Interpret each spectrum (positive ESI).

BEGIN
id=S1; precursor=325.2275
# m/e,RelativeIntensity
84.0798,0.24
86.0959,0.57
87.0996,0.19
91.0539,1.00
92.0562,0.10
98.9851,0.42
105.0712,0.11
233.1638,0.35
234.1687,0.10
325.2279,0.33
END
[M]+ of C21H29N2O, probably Denatonium, CC[N+](CC)(CC(=O)Nc1c(C)cccc1C)Cc1ccccc1. This scan alone may not settle the call. Confidence 0.82. RT 23.2 min.
Fragment ions: 84.0798: C5H10N+; 86.0959: C5H12N+; 91.0539: C7H7+ benzyl/tropylium; 233.1638: C14H21N2O+ (C7H8 lost); 325.2279: C21H29N2O+ precursor
Chance of each structure for C21H29N2O [M]+: 0.82 Denatonium, CC[N+](CC)(CC(=O)Nc1c(C)cccc1C)Cc1ccccc1; 0.18 none of these

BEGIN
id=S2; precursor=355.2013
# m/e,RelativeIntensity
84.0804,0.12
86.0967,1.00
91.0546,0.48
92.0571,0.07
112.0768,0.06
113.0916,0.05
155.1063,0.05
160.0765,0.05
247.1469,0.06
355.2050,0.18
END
The ion is C21H27N2O3+. This scan alone may not settle the call. Confidence 0.93. RT 23.4 min.
Fragment ions: 84.0804: C5H10N+; 86.0967: C5H12N+; 91.0546: C7H7+; 155.1063: C9H15O2+; 160.0765: C10H10NO+; 247.1469: C19H19+; 355.2050: C21H27N2O3+ precursor

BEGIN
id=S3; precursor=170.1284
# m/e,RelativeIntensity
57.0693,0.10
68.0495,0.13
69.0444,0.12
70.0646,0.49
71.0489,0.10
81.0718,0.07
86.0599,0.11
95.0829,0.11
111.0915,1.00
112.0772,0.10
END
Likely formula C8H15N3O ([M+H]+, ion C8H16N3O+). Confidence 0.70. RT 23.4 min.
Fragment ions: 57.0693: C4H9+; 68.0495: C4H6N+; 69.0444: C3H5N2+; 70.0646: C4H8N+; 71.0489: C4H7O+ (C4H9N3 lost); 86.0599: C4H8NO+ (C4H8N2 lost); 111.0915: C6H11N2+ (C2H5NO lost)
Chance of each structure for C8H15N3O [M+H]+: 0.08 3-(1-cyanopropan-2-ylamino)butanamide, CC(CC#N)NC(C)CC(N)=O; 0.05 3-(3-cyanopropylamino)butanamide, CC(CC(N)=O)NCCCC#N; 0.87 none of these

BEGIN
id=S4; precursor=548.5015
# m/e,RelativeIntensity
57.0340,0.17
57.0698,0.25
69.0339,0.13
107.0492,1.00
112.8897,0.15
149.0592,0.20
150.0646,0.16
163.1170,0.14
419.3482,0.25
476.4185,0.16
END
Tentative composition C35H66NO3+. This scan alone may not settle the call. Confidence 0.78. RT 23.5 min.
Fragment ions: 57.0340: C3H5O+; 57.0698: C4H9+; 69.0339: C4H5O+; 107.0492: C7H7O+; 149.0592: C9H9O2+; 476.4185: C31H56O3+•
Chance of each structure for C35H62O3 [M+NH4]+: 0.14 Irganox 1076, CCCCCCCCCCCCCCCCCCOC(=O)CCc1cc(C(C)(C)C)c(O)c(C(C)(C)C)c1; 0.09 3-(4-hydroxyphenyl)propyl hexacosanoate, CCCCCCCCCCCCCCCCCCCCCCCCCC(=O)OCCCc1ccc(O)cc1; 0.07 hexacosyl 3-(4-hydroxyphenyl)propanoate, CCCCCCCCCCCCCCCCCCCCCCCCCCOC(=O)CCc1ccc(O)cc1; 0.03 docosyl 3-(3-tert-butyl-4-hydroxyphenyl)propanoate, CCCCCCCCCCCCCCCCCCCCCCOC(=O)CCc1ccc(O)c(C(C)(C)C)c1; 0.67 none of these

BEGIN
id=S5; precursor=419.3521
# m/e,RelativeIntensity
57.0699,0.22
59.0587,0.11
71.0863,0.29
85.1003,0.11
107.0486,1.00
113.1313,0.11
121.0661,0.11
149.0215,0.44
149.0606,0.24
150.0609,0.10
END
Likely formula C27H46O3 ([M+H]+, ion C27H47O3+). This scan alone may not settle the call. Confidence 0.92. RT 23.6 min.
Fragment ions: 57.0699: C4H9+; 71.0863: C5H11+; 85.1003: C6H13+; 107.0486: C7H7O+; 113.1313: C8H17+; 149.0606: C9H9O2+
Chance of each structure for C27H46O3 [M+H]+: 0.30 octadecyl 3-(4-hydroxyphenyl)propanoate, CCCCCCCCCCCCCCCCCCOC(=O)CCc1ccc(O)cc1; 0.03 3-(4-octadecoxyphenyl)propanoic acid, CCCCCCCCCCCCCCCCCCOc1ccc(CCC(=O)O)cc1; 0.67 none of these

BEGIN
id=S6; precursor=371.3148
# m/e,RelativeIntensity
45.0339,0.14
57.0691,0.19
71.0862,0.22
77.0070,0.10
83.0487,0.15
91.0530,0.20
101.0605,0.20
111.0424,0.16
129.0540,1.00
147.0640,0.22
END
[M+H]+ of C22H42O4; a weak lead is bis(2-ethylhexyl) 2-propylpropanedioate, CCCCC(CC)COC(=O)C(CCC)C(=O)OCC(CC)CCCC or something close to it. Confidence 0.51. RT 23.6 min.
Fragment ions: 45.0339: C2H5O+; 57.0691: C4H9+; 71.0862: C5H11+; 83.0487: C5H7O+; 91.0530: C7H7+; 101.0605: C5H9O2+; 129.0540: C6H9O3+; 147.0640: C6H11O4+
Chance of each structure for C22H42O4 [M+H]+: 0.30 Di(2-ethylhexyl) adipate, CCCCC(CC)COC(=O)CCCCC(=O)OCC(CC)CCCC; 0.08 Dioctyl adipate, CCCCCCCCOC(=O)CCCCC(=O)OCCCCCCCC; 0.05 bis(2-ethylhexyl) 2-propylpropanedioate, CCCCC(CC)COC(=O)C(CCC)C(=O)OCC(CC)CCCC; 0.04 bis(2,2-diethylbutyl) hexanedioate, CCC(CC)(CC)COC(=O)CCCCC(=O)OCC(CC)(CC)CC; 0.53 none of these

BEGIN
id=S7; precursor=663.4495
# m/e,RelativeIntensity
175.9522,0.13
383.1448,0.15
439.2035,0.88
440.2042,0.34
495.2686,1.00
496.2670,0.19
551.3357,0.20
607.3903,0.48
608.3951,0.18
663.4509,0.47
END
Likely formula C42H63O4P ([M+H]+, ion C42H64O4P+). Confidence 0.83. RT 23.8 min.
Fragment ions: 439.2035: C26H32O4P+; 495.2686: C30H40O4P+; 607.3903: C38H56O4P+ (C4H8 lost); 663.4509: C42H64O4P+ precursor
Chance of each structure for C42H63O4P [M+H]+: 0.43 Tris(2,4-di-tert-butylphenyl)phosphate, CC(C)(C)c1ccc(OP(=O)(Oc2ccc(C(C)(C)C)cc2C(C)(C)C)Oc2ccc(C(C)(C)C)cc2C(C)(C)C)c(C(C)(C)C)c1; 0.03 tris(2,5-ditert-butylphenyl) phosphate, CC(C)(C)c1ccc(C(C)(C)C)c(OP(=O)(Oc2cc(C(C)(C)C)ccc2C(C)(C)C)Oc2cc(C(C)(C)C)ccc2C(C)(C)C)c1; 0.03 tris(2,6-ditert-butylphenyl) phosphate, CC(C)(C)c1cccc(C(C)(C)C)c1OP(=O)(Oc1c(C(C)(C)C)cccc1C(C)(C)C)Oc1c(C(C)(C)C)cccc1C(C)(C)C; 0.51 none of these

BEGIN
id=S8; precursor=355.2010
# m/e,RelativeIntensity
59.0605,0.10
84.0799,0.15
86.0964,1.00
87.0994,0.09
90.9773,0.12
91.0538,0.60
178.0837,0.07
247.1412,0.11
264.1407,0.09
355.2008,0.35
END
Fragments with one fitting formula: 91.0538 C7H7+, 86.0964 C5H12N+, 84.0799 C5H10N+, 59.0605 C2H7N2+. RT 23.8 min.

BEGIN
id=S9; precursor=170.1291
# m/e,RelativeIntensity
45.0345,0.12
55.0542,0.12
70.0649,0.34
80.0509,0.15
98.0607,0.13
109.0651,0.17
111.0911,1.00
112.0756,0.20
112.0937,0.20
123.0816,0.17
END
Likely formula C8H15N3O ([M+H]+, ion C8H16N3O+). This scan alone may not settle the call. Confidence 0.80. RT 23.9 min.
Fragment ions: 45.0345: C2H5O+; 55.0542: C4H7+; 70.0649: C4H8N+; 98.0607: C5H8NO+ (C3H8N2 lost); 109.0651: C7H9O+ (CH7N3 lost); 111.0911: C6H11N2+ (C2H5NO lost); 112.0756: C6H10NO+ (C2H6N2 lost)

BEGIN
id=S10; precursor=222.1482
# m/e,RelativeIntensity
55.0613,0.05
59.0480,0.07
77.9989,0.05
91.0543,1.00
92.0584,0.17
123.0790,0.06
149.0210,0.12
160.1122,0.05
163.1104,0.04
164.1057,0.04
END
Tentative composition C13H20NO2+. Confidence 0.57. RT 23.9 min.
Fragment ions: 59.0480: C3H7O+; 91.0543: C7H7+; 160.1122: C11H14N+ (C2H6O2 lost); 163.1104: C11H15O+ (C2H5NO lost); 164.1057: C10H14NO+ (C3H6O lost)

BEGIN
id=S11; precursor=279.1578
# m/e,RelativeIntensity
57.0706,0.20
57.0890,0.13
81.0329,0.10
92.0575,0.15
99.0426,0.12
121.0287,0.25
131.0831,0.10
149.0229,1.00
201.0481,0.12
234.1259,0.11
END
Likely formula C16H22O4 ([M+H]+, ion C16H23O4+). Confidence 0.90. RT 24.0 min.
Fragment ions: 57.0706: C4H9+; 81.0329: C5H5O+; 121.0287: C7H5O2+; 149.0229: C8H5O3+; 234.1259: C14H18O3+•
Chance of each structure for C16H22O4 [M+H]+: 0.26 Dibutyl phthalate, CCCCOC(=O)c1ccccc1C(=O)OCCCC; 0.08 Diisobutyl phthalate, CC(C)COC(=O)c1ccccc1C(=O)OCC(C)C; 0.05 Octyl hydrogen phthalate, CCCCCCCCOC(=O)c1ccccc1C(=O)O; 0.04 Butyl isobutyl phthalate, CCCCOC(=O)c1ccccc1C(=O)OCC(C)C; 0.57 none of these

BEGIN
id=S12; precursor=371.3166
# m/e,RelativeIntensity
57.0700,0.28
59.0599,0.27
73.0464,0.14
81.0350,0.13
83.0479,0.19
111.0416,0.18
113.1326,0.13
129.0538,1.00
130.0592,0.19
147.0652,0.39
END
Tentative composition C22H43O4+. Confidence 0.90. RT 24.0 min.
Fragment ions: 57.0700: C4H9+; 83.0479: C5H7O+; 113.1326: C8H17+; 129.0538: C6H9O3+; 147.0652: C6H11O4+

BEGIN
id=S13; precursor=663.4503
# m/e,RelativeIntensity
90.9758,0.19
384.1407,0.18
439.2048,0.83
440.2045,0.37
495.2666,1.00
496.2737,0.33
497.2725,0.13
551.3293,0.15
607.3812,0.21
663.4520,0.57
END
Likely formula C42H63O4P ([M+H]+, ion C42H64O4P+). Confidence 0.82. RT 24.2 min.
Fragment ions: 439.2048: C26H32O4P+; 495.2666: C30H40O4P+; 496.2737: C30H41O4P+•; 551.3293: C34H48O4P+; 663.4520: C42H64O4P+ precursor
Chance of each structure for C42H63O4P [M+H]+: 0.19 Tris(2,4-di-tert-butylphenyl)phosphate, CC(C)(C)c1ccc(OP(=O)(Oc2ccc(C(C)(C)C)cc2C(C)(C)C)Oc2ccc(C(C)(C)C)cc2C(C)(C)C)c(C(C)(C)C)c1; 0.81 none of these

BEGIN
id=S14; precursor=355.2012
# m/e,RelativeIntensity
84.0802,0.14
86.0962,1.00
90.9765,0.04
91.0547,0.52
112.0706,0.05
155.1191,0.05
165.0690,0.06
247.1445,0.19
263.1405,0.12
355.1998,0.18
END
Ranked ion formulas (unconfirmed): C21H27N2O3+ 0.61. If right, neutral C21H26N2O3, [M+H]+. Under C21H27N2O3+: fragments: 263.1405 C14H19N2O3+, 247.1445 C14H19N2O2+, 165.0690 C13H9+, 91.0547 C7H7+, 86.0962 C5H12N+, 84.0802 C5H10N+. RT 24.2 min.

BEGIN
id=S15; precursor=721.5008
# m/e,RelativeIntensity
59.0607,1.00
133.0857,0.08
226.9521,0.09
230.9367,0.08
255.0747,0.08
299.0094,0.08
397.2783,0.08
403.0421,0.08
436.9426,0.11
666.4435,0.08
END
Fragments with one fitting formula: 59.0607 C2H7N2+. RT 24.2 min.

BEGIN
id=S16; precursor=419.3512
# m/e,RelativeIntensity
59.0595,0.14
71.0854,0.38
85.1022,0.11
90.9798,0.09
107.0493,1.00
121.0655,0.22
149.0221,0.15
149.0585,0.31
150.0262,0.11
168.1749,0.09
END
Likely formula C27H46O3 ([M+H]+, ion C27H47O3+). Likely class: Fatty Acyls. Confidence 0.91. RT 24.3 min.
Fragment ions: 71.0854: C5H11+; 85.1022: C6H13+; 107.0493: C7H7O+; 121.0655: C8H9O+; 149.0585: C9H9O2+
Chance of each structure for C27H46O3 [M+H]+: 0.29 octadecyl 3-(4-hydroxyphenyl)propanoate, CCCCCCCCCCCCCCCCCCOC(=O)CCc1ccc(O)cc1; 0.71 none of these

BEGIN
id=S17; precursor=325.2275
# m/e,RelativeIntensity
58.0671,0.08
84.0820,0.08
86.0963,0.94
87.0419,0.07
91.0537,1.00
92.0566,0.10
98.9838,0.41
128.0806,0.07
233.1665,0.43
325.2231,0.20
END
[M]+ of C21H29N2O, probably Denatonium, CC[N+](CC)(CC(=O)Nc1c(C)cccc1C)Cc1ccccc1. Likely class: Carboxylic acids and derivatives. Confidence 0.86. RT 24.3 min.
Fragment ions: 86.0963: C5H12N+; 91.0537: C7H7+ benzyl/tropylium; 325.2231: C21H29N2O+ precursor
Chance of each structure for C21H29N2O [M]+: 0.86 Denatonium, CC[N+](CC)(CC(=O)Nc1c(C)cccc1C)Cc1ccccc1; 0.14 none of these

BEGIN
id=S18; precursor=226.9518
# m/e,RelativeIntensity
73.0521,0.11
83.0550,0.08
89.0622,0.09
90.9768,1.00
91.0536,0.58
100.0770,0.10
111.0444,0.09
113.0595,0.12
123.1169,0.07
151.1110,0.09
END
Not annotated. RT 24.4 min.

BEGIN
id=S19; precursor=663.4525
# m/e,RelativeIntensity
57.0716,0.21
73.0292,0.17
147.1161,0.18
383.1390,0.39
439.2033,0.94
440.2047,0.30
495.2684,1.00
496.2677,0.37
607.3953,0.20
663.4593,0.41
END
Likely formula C42H63O4P ([M+H]+, ion C42H64O4P+). Likely class: Organic phosphoric acids and derivatives. Confidence 0.83. RT 24.6 min.
Fragment ions: 147.1161: C11H15+; 383.1390: C22H24O4P+; 439.2033: C26H32O4P+; 495.2684: C30H40O4P+; 663.4593: C42H64O4P+ precursor
Chance of each structure for C42H63O4P [M+H]+: 0.43 Tris(2,4-di-tert-butylphenyl)phosphate, CC(C)(C)c1ccc(OP(=O)(Oc2ccc(C(C)(C)C)cc2C(C)(C)C)Oc2ccc(C(C)(C)C)cc2C(C)(C)C)c(C(C)(C)C)c1; 0.10 tris(2,6-ditert-butylphenyl) phosphate, CC(C)(C)c1cccc(C(C)(C)C)c1OP(=O)(Oc1c(C(C)(C)C)cccc1C(C)(C)C)Oc1c(C(C)(C)C)cccc1C(C)(C)C; 0.08 tris(2,5-ditert-butylphenyl) phosphate, CC(C)(C)c1ccc(C(C)(C)C)c(OP(=O)(Oc2cc(C(C)(C)C)ccc2C(C)(C)C)Oc2cc(C(C)(C)C)ccc2C(C)(C)C)c1; 0.06 tris(2,3-ditert-butylphenyl) phosphate, CC(C)(C)c1cccc(OP(=O)(Oc2cccc(C(C)(C)C)c2C(C)(C)C)Oc2cccc(C(C)(C)C)c2C(C)(C)C)c1C(C)(C)C; 0.04 CC(C)(C)c1cc(OP(=O)(Oc2ccc(C(C)(C)C)cc2C(C)(C)C)Oc2ccc(C(C)(C)C)cc2C(C)(C)C)cc(C(C)(C)C)c1; 0.29 none of these

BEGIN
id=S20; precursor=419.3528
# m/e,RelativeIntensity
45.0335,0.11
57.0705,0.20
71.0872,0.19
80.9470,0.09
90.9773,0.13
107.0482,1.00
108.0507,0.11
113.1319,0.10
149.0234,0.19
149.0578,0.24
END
Tentative composition C27H47O3+. Confidence 0.61. RT 24.7 min.
Fragment ions: 45.0335: C2H5O+; 57.0705: C4H9+; 107.0482: C7H7O+; 113.1319: C8H17+
Chance of each structure for C27H46O3 [M+H]+: 0.15 octadecyl 3-(4-hydroxyphenyl)propanoate, CCCCCCCCCCCCCCCCCCOC(=O)CCc1ccc(O)cc1; 0.03 3-(4-octadecoxyphenyl)propanoic acid, CCCCCCCCCCCCCCCCCCOc1ccc(CCC(=O)O)cc1; 0.03 nonadecyl 2-(4-hydroxyphenyl)acetate, CCCCCCCCCCCCCCCCCCCOC(=O)Cc1ccc(O)cc1; 0.79 none of these

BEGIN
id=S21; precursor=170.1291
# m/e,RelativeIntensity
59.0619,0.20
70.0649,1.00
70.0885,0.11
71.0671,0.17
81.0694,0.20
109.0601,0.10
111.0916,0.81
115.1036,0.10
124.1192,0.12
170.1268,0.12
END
Tentative composition C8H16N3O+. This scan alone may not settle the call. Confidence 0.82. RT 24.7 min.
Fragment ions: 70.0649: C4H8N+; 81.0694: C6H9+ (C2H7N3O lost); 111.0916: C6H11N2+ (C2H5NO lost); 170.1268: C8H16N3O+ precursor

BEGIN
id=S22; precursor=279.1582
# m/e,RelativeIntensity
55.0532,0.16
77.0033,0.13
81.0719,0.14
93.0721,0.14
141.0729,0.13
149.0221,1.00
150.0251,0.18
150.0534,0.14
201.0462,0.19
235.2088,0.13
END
Likely formula C16H22O4 ([M+H]+, ion C16H23O4+). RT 24.8 min.

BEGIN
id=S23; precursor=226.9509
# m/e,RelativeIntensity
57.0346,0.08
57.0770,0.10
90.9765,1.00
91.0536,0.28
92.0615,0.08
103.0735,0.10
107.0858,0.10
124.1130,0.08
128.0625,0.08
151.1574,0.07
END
No annotation. RT 25.0 min.

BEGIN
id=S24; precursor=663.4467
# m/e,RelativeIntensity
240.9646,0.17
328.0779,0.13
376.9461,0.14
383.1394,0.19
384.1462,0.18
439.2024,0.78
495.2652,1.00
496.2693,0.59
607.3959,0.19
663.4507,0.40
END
[M+H]+ of C42H63O4P, probably Tris(2,4-di-tert-butylphenyl)phosphate, CC(C)(C)c1ccc(OP(=O)(Oc2ccc(C(C)(C)C)cc2C(C)(C)C)Oc2ccc(C(C)(C)C)cc2C(C)(C)C)c(C(C)(C)C)c1. This scan alone may not settle the call. Confidence 0.77. RT 25.1 min.
Fragment ions: 383.1394: C22H24O4P+; 384.1462: C22H25O4P+•; 439.2024: C26H32O4P+; 495.2652: C30H40O4P+; 496.2693: C30H41O4P+•; 663.4507: C42H64O4P+ precursor
Chance of each structure for C42H63O4P [M+H]+: 0.77 Tris(2,4-di-tert-butylphenyl)phosphate, CC(C)(C)c1ccc(OP(=O)(Oc2ccc(C(C)(C)C)cc2C(C)(C)C)Oc2ccc(C(C)(C)C)cc2C(C)(C)C)c(C(C)(C)C)c1; 0.03 tris(3,5-ditert-butylphenyl) phosphate, CC(C)(C)c1cc(OP(=O)(Oc2cc(C(C)(C)C)cc(C(C)(C)C)c2)Oc2cc(C(C)(C)C)cc(C(C)(C)C)c2)cc(C(C)(C)C)c1; 0.20 none of these

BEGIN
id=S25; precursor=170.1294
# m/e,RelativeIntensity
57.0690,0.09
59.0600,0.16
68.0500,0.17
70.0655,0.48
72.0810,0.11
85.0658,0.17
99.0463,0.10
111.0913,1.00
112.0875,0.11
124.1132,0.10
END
Likely formula C8H15N3O ([M+H]+, ion C8H16N3O+). This scan alone may not settle the call. Confidence 0.76. RT 25.2 min.
Fragment ions: 57.0690: C4H9+; 59.0600: C2H7N2+; 68.0500: C4H6N+; 70.0655: C4H8N+; 72.0810: C4H10N+ (C4H6N2O lost); 85.0658: C5H9O+ (C3H7N3 lost); 111.0913: C6H11N2+ (C2H5NO lost); 112.0875: C5H10N3+ (C3H6O lost)

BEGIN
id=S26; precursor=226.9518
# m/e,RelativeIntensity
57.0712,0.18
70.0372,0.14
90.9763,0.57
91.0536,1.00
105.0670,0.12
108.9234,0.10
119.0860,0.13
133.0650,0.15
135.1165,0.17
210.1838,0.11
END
Not annotated. RT 25.4 min.

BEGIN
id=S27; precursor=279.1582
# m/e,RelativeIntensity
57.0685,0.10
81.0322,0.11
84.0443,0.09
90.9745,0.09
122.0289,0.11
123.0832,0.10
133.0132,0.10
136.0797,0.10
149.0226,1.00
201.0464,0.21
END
[M+H]+ of C16H22O4; a weak lead is Dibutyl phthalate, CCCCOC(=O)c1ccccc1C(=O)OCCCC or something close to it. Confidence 0.56. RT 25.5 min.
Fragment ions: 149.0226: C8H5O3+
Chance of each structure for C16H22O4 [M+H]+: 0.10 Dibutyl phthalate, CCCCOC(=O)c1ccccc1C(=O)OCCCC; 0.03 Octyl hydrogen phthalate, CCCCCCCCOC(=O)c1ccccc1C(=O)O; 0.87 none of these

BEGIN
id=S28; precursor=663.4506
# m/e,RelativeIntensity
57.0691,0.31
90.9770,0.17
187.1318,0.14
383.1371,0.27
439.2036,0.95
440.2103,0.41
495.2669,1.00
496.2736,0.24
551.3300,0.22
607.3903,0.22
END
Tentatively Tris(2,4-di-tert-butylphenyl)phosphate, CC(C)(C)c1ccc(OP(=O)(Oc2ccc(C(C)(C)C)cc2C(C)(C)C)Oc2ccc(C(C)(C)C)cc2C(C)(C)C)c(C(C)(C)C)c1 (C42H63O4P, [M+H]+). Confidence 0.52. RT 25.5 min.
Fragment ions: 57.0691: C4H9+; 439.2036: C26H32O4P+; 440.2103: C26H33O4P+•; 495.2669: C30H40O4P+; 496.2736: C30H41O4P+•; 551.3300: C34H48O4P+; 607.3903: C38H56O4P+ (C4H8 lost)
Chance of each structure for C42H63O4P [M+H]+: 0.52 Tris(2,4-di-tert-butylphenyl)phosphate, CC(C)(C)c1ccc(OP(=O)(Oc2ccc(C(C)(C)C)cc2C(C)(C)C)Oc2ccc(C(C)(C)C)cc2C(C)(C)C)c(C(C)(C)C)c1; 0.05 tris(3,4-ditert-butylphenyl) phosphate, CC(C)(C)c1ccc(OP(=O)(Oc2ccc(C(C)(C)C)c(C(C)(C)C)c2)Oc2ccc(C(C)(C)C)c(C(C)(C)C)c2)cc1C(C)(C)C; 0.04 tris(2,5-ditert-butylphenyl) phosphate, CC(C)(C)c1ccc(C(C)(C)C)c(OP(=O)(Oc2cc(C(C)(C)C)ccc2C(C)(C)C)Oc2cc(C(C)(C)C)ccc2C(C)(C)C)c1; 0.04 tris(3,5-ditert-butylphenyl) phosphate, CC(C)(C)c1cc(OP(=O)(Oc2cc(C(C)(C)C)cc(C(C)(C)C)c2)Oc2cc(C(C)(C)C)cc(C(C)(C)C)c2)cc(C(C)(C)C)c1; 0.03 tris(2,3-ditert-butylphenyl) phosphate, CC(C)(C)c1cccc(OP(=O)(Oc2cccc(C(C)(C)C)c2C(C)(C)C)Oc2cccc(C(C)(C)C)c2C(C)(C)C)c1C(C)(C)C; 0.32 none of these

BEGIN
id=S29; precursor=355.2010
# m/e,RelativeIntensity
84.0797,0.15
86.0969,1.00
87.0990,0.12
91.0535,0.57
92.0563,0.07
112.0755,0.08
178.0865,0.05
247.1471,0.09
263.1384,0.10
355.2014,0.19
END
Ranked ion formulas (unconfirmed): C21H27N2O3+ 0.61. If right, neutral C21H26N2O3, [M+H]+. Under C21H27N2O3+: assigned ions: 263.1384 C14H19N2O3+, 247.1471 C19H19+, 178.0865 C10H12NO2+, 112.0755 C6H10NO+, 91.0535 C7H7+, 86.0969 C5H12N+, 84.0797 C5H10N+. RT 25.5 min.

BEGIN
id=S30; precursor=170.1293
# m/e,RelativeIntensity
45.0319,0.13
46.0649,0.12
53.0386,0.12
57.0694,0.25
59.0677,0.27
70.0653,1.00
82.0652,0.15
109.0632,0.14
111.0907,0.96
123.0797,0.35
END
Likely formula C8H15N3O ([M+H]+, ion C8H16N3O+). This scan alone may not settle the call. Confidence 0.76. RT 25.6 min.
Fragment ions: 46.0649: C2H8N+; 53.0386: C4H5+; 57.0694: C4H9+; 70.0653: C4H8N+; 82.0652: C5H8N+ (C3H8N2O lost); 109.0632: C5H7N3+•; 111.0907: C6H11N2+ (C2H5NO lost)

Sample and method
Source: Nepenthes x ventrata
Mass spectrometer: Bruker Daltonics maXis series
Study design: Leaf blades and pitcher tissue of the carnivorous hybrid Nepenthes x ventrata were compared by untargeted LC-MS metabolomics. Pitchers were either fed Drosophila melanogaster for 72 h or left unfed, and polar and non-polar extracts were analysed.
Sample metadata: time: 0 h; material: pitcher tissue; extract: non-polar (MTBE); treatment: untreated (no prey); method: diluted 1:10 injection, positive mode
Project: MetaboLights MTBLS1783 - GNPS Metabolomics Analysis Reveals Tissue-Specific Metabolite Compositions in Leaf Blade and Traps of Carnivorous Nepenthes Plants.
Tags: GNPS Metabolomics MetaboLights
Repository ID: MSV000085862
